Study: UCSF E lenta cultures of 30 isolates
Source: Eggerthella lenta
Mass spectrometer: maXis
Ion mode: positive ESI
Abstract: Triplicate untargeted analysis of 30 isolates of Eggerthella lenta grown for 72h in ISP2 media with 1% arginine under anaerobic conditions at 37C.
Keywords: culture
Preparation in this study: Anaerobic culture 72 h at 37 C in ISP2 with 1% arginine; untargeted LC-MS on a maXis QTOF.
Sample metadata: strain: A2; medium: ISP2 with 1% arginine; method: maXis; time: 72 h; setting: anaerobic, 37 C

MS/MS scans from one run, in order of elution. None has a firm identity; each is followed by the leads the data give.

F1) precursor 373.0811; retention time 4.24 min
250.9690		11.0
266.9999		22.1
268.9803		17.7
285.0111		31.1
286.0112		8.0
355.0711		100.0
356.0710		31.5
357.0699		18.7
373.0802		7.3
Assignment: Reads as siloxane background ion.

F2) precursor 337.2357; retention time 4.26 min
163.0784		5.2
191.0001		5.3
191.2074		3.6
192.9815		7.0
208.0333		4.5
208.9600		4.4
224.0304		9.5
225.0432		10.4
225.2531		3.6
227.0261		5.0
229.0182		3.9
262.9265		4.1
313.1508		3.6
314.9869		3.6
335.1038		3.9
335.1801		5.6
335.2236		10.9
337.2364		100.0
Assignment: Ion formula C18H34NaO4+; adduct and structure open. Another ion of the same compound would help confirm this.

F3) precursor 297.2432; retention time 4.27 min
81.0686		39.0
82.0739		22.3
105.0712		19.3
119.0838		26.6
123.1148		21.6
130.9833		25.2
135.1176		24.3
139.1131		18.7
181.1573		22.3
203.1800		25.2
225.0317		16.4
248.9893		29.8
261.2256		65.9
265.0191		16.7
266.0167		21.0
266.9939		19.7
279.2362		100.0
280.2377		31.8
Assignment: Ion formula C18H33O3+; adduct and structure open. Some main peaks are unassigned, so the spectrum may be mixed.

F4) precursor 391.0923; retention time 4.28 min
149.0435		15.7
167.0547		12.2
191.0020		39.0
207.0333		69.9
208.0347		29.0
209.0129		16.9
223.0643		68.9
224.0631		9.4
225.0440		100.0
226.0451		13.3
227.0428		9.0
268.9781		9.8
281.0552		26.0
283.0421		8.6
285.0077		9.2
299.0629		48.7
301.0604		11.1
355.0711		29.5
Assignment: Reads as siloxane background ion.

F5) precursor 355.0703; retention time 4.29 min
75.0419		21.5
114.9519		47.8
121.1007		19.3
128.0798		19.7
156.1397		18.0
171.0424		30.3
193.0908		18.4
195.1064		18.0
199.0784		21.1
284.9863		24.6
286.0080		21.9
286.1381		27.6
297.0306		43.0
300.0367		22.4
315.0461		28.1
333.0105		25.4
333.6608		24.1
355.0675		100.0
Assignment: Reads as siloxane background ion. A better scan would help confirm this.

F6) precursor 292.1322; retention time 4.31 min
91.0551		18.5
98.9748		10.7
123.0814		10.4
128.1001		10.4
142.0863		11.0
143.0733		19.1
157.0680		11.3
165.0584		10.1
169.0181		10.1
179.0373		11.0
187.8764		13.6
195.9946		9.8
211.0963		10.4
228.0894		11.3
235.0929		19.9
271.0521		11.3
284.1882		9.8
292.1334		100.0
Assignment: Tentative composition C19H18NO2+. A better scan would help confirm this.

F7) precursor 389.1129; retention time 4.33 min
95.0884		16.7
149.0429		36.0
164.9851		20.4
167.0387		14.5
191.0016		45.2
207.0343		64.8 "C10H6FNO3+•"
208.0299		17.2
209.0143		24.2
223.0639		100.0
224.0651		15.9
225.0484		41.7
227.0299		13.7
268.0022		18.0
299.0599		23.4
355.0741		63.4
356.0746		17.2
387.1366		16.1
387.2688		18.0
Assignment: Tentative composition C20H16F3N2O3+. A better scan would help confirm this.

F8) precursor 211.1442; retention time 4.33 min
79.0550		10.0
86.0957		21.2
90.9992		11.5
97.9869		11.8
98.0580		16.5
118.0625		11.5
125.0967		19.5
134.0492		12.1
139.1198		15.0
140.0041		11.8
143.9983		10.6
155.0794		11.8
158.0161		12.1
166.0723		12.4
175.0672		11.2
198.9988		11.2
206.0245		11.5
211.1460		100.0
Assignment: Tentative composition C11H19N2O2+. Some main peaks are unassigned, so the spectrum may be mixed.

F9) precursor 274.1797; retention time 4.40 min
75.0235		4.7
97.0648		5.7 "C6H9O+"
109.0993		4.0
113.0653		4.8
120.0316		4.7
123.1071		5.1
125.1359		4.2
150.0561		100.0 "C8H8NO2+"
151.0568		13.3
155.0354		4.0
155.0711		4.0
174.0953		5.6
187.0189		5.2
199.1248		4.6
231.0178		5.7
253.0192		5.2
256.2715		4.6
272.2952		4.7
Assignment: Ion C17H24NO2+, likely [M+H]+ of C17H23NO2; structure open. A better scan would help confirm this.

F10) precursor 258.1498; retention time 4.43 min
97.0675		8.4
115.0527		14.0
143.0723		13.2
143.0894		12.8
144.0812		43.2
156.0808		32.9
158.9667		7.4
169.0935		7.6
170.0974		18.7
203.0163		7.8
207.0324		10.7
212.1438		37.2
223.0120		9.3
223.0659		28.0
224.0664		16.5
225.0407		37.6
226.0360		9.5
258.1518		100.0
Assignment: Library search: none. Formula: undetermined. Mass differences fit CH2O2 to 212.1438. Small ions: 170.0974 C12H12N+, 156.0808 C11H10N+, 144.0812 C10H10N+.

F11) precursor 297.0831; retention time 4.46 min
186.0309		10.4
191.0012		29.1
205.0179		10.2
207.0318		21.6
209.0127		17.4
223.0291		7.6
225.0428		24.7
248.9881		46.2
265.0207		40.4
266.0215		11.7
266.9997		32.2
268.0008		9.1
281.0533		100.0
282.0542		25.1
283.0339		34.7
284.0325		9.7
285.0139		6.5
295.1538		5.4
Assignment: Reads as siloxane background ion. A better scan would help confirm this.

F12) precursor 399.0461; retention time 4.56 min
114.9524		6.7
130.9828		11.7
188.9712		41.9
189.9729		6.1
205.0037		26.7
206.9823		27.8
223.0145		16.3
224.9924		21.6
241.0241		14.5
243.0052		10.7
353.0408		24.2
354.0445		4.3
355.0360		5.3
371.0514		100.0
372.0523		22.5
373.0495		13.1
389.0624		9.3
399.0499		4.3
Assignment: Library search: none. Formula: undetermined. Mass differences fit CO to 371.0514, CH2O2 to 353.0408, C6H8O6 to 223.0145.

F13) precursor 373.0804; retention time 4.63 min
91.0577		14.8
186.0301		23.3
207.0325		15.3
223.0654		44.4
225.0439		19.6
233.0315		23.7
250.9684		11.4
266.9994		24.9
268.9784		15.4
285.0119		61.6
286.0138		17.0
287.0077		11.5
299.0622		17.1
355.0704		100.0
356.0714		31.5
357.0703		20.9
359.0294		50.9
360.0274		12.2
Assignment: Reads as siloxane background ion.

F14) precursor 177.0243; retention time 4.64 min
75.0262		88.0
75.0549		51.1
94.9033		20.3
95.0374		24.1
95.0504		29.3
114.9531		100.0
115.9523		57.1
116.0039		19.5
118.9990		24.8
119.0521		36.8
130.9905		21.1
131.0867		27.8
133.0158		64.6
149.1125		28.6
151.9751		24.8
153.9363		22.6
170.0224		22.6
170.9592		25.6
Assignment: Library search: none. Formula: undetermined.

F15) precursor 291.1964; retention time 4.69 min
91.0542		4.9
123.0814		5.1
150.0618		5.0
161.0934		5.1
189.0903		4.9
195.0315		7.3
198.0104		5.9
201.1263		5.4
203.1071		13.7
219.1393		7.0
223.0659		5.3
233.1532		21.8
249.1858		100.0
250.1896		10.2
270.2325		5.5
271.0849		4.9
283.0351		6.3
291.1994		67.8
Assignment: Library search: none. Candidate ion formulas, none certain: C18H27O3+ (47% of fragment height). Assuming C18H27O3+: fragment formulas: 249.1858 C16H25O2+, 233.1532 C15H21O2+, 219.1393 C14H19O2+, 203.1071 C13H15O2+, 189.0903 C12H13O2+, 123.0814 C8H11O+, 91.0542 C7H7+. Mass differences fit C2H2O to 249.1858.
